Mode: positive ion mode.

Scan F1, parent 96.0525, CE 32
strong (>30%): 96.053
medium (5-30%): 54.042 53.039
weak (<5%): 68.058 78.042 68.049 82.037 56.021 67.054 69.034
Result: The ion is C6H7O+. The selected precursor is its M+1 isotope peak. Eluted at 95 s.

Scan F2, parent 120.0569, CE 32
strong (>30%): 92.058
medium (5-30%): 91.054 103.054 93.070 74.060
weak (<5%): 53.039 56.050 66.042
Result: Low-mass fragments fit 103.054 C8H7+, 91.054 C7H7+. The spectrum may be mixed. Eluted at 96 s.

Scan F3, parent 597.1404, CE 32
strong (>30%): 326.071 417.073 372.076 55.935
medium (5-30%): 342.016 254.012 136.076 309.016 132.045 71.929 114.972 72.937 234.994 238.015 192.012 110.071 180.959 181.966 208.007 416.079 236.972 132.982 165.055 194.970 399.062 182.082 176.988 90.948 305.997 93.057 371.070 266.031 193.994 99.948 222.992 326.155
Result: Low-mass fragments fit 136.076 C8H10NO+, 110.071 C5H8N3+. Eluted at 97 s.

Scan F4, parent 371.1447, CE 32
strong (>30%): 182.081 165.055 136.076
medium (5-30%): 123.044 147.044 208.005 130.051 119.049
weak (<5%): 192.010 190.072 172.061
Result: Candidate ion formulas, none certain: C16H23N2O8+ (score 0.68, explains 73%). If right, neutral C16H22N2O8, [M+H]+. Assuming C16H23N2O8+: peaks explained: 182.081 C9H12NO3+, 165.055 C9H9O3+, 147.044 C9H7O2+, 136.076 C8H10NO+, 130.051 C5H8NO3+, 123.044 C7H7O2+, 119.049 C8H7O+. Eluted at 96 s.

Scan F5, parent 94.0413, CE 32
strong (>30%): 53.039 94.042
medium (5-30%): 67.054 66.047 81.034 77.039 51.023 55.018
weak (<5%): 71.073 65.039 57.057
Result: Losses from the precursor: CO to 66.047. Low-mass fragments fit 81.034 C5H5O+, 77.039 C6H5+, 55.018 C3H3O+, 53.039 C4H5+, 51.023 C4H3+. Eluted at 96 s.

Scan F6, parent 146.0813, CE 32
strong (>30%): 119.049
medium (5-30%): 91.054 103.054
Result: The ion is C6H12NO3+. A better scan would help confirm this. Some main peaks are unassigned, so the spectrum may be mixed. Eluted at 97 s.

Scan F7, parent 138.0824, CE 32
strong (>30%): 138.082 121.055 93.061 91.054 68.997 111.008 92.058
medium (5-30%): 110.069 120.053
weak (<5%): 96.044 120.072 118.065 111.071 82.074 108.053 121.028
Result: The ion is C8H10NO+. The selected precursor is its M+2 isotope peak. The spectrum may be mixed. Eluted at 95 s.

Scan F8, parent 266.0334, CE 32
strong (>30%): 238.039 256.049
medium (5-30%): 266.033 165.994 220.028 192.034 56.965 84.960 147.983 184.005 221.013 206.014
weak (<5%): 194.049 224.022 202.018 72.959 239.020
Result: Reads as calcium adduct ion (CaC10H12NO5+). Estimated probability 0.89. Eluted at 97 s.

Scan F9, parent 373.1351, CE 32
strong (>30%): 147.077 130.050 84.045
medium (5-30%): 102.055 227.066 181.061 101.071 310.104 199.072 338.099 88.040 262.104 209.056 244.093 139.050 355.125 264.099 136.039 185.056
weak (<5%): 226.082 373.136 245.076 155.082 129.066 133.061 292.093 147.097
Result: Likely formula C14H20N4O8 ([M+H]+, ion C14H21N4O8+). Estimated probability 0.87. Eluted at 96 s.
Structure candidates, most likely first: NC(=O)CCC(NC(=O)C(CC(=O)O)NC(=O)C1CCC(=O)N1)C(=O)O as [M+H]+ (in silico), p=0.08; Glu-Asp-Gln, NC(=O)CCC(NC(=O)C(CC(=O)O)NC(=O)C(N)CCC(=O)O)C(=O)O as [M+H-H2O]+, p=0.06; something else, p=0.86
Peak assignments: 373.136 C14H21N4O8+ precursor; 355.125 C14H19N4O7+ loss of H2O; 338.099 C14H16N3O7+ loss of H2O + NH3; 310.104 C13H16N3O6+ loss of CH5NO2; 264.099 C12H14N3O4+ loss of C2H7NO4; 262.104 C9H16N3O6+ loss of C5H5NO2; 244.093 C9H14N3O5+ loss of C5H7NO3; 227.066 C9H11N2O5+ loss of C5H10N2O3; 226.082 C9H12N3O4+ loss of C5H9NO4; 209.056 C9H9N2O4+ loss of C5H12N2O4; 199.072 C8H11N2O4+ loss of C6H10N2O4; 185.056 C7H9N2O4+ loss of C7H12N2O4; 181.061 C8H9N2O3+ loss of C6H12N2O5; 147.077 C5H11N2O3+; 139.050 C6H7N2O2+; 136.039 C7H6NO2+; 130.050 C5H8NO3+; 102.055 C4H8NO2+; 101.071 C4H9N2O+; 88.040 C3H6NO2+; 84.045 C4H6NO+

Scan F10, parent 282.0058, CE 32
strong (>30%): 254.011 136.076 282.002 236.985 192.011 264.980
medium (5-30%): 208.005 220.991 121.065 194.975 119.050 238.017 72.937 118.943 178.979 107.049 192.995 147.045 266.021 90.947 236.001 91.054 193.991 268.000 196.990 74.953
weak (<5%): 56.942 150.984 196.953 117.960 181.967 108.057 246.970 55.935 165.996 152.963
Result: Reads as iron adduct ion (FeC10H12NO5+). Estimated probability 0.90. Eluted at 98 s.

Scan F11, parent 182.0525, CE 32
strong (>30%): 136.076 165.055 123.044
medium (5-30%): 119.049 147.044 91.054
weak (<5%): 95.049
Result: Low-mass fragments fit 136.076 C8H10NO+. The spectrum may be mixed. Eluted at 97 s.

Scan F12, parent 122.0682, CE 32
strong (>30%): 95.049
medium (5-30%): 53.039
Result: The ion is C8H9O+. The selected precursor is its M+1 isotope peak. Estimated probability 0.95. Eluted at 97 s.

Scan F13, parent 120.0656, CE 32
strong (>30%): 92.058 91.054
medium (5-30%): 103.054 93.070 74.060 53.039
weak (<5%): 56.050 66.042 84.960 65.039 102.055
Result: The ion is C4H10NO3+. A better scan would help confirm this. Some main peaks are unassigned, so the spectrum may be mixed. The spectrum may be mixed. Eluted at 96 s.

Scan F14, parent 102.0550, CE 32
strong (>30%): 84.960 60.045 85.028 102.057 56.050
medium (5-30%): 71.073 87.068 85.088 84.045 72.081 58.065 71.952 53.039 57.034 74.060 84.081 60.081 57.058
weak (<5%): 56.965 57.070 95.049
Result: The ion is C4H8NO2+. Estimated probability 1.00. Eluted at 97 s.
Peak assignments: 85.028 C4H5O2+ loss of NH3; 84.045 C4H6NO+ loss of H2O; 74.060 C3H8NO+ loss of CO; 60.045 C2H6NO+ loss of C2H2O; 58.065 C3H8N+ loss of CO2; 57.034 C3H5O+ loss of CH3NO; 56.050 C3H6N+ loss of CH2O2

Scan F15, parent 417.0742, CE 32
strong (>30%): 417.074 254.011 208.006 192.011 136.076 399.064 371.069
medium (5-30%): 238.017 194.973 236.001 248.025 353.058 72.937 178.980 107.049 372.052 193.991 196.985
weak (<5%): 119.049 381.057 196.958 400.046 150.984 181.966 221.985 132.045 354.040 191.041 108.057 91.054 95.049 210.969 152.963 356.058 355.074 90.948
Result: Reads as iron adduct ion (FeC18H21N2O6+). Estimated probability 0.69. Eluted at 96 s.

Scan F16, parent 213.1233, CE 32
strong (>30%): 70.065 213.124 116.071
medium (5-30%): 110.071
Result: [M+H]+ of C10H16N2O3; probably Pro-Pro, O=C(O)C1CCCN1C(=O)C1CCCN1 or a near isomer. Likely class: Carboxylic acids and derivatives. Estimated probability 0.73. Eluted at 98 s.
Structure candidates for C10H16N2O3 [M+H]+, most likely first: Pro-Pro, O=C(O)C1CCCN1C(=O)C1CCCN1, p=0.73; something else, p=0.27
Peak assignments: 213.124 C10H17N2O3+ precursor; 116.071 C5H10NO2+ loss of C5H7NO; 70.065 C4H8N+ loss of C6H9NO3

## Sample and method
Organism or sample type: Homo sapiens
Mass spectrometer: Thermo Q Exactive HF-X Orbitrap
Birth outcome: Live birth
Material: seminal plasma
Clinical group: normal semen quality
Sample: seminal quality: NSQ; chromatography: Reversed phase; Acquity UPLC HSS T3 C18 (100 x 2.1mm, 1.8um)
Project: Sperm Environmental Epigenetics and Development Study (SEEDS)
